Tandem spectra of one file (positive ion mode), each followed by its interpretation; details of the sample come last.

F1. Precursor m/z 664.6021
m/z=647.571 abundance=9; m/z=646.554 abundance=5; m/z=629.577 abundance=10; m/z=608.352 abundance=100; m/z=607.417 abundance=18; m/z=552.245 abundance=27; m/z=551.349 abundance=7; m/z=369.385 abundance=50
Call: Tentative composition C45H78NO2+. This scan alone may not settle the call. Some main peaks are unassigned, so the spectrum may be mixed. Observed at 1677 s.

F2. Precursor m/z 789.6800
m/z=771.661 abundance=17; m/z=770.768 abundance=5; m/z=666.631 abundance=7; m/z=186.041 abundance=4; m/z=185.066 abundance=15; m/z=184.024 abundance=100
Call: The ion is C45H94N2O6P+. This scan alone may not settle the call. Observed at 1409 s.

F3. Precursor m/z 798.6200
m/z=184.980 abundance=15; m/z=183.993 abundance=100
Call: Tentatively the lipid PC 38:2 (C46H88NO8P, [M+H-H2O]+). The selected precursor is its M+2 isotope peak. Estimated probability 0.50. Observed at 1308 s.

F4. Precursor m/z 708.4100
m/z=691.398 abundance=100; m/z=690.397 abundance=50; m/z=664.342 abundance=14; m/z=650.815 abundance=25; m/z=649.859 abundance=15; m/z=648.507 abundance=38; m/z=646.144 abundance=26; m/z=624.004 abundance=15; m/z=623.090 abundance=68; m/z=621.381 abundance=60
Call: Tentative composition C41H58NO9+. Some main peaks are unassigned, so the spectrum may be mixed. Observed at 740 s.

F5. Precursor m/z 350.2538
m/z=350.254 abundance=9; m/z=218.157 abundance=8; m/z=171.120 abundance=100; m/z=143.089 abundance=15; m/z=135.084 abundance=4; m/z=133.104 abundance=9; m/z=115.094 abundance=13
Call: Ranked ion formulas (unconfirmed): C18H40NOS2+ 0.16. Observed at 698 s.

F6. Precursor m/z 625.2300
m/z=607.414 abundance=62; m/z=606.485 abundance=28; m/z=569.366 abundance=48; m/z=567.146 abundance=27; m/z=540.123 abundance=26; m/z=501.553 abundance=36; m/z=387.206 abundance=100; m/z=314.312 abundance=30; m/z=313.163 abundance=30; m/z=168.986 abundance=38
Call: Unknown. Observed at 858 s.

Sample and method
Sample origin: Homo sapiens
Mass spectrometer: LTQ Velos ETD
Sample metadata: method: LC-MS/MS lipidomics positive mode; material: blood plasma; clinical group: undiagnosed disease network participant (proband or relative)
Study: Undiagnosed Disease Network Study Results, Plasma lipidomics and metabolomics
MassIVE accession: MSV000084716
